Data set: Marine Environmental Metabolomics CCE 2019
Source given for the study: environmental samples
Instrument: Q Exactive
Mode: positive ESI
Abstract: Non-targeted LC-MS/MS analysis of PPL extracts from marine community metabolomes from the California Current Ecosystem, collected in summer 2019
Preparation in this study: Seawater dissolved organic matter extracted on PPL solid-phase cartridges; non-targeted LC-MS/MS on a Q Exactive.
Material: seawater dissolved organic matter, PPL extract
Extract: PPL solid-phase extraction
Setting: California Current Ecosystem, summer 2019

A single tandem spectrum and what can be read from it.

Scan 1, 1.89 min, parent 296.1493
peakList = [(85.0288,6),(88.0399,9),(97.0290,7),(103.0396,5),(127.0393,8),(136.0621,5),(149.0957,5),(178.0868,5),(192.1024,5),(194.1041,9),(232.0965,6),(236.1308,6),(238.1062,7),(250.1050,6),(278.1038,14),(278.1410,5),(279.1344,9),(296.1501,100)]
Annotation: Composition C15H22NO5+; not identified further. A better scan would help confirm this.
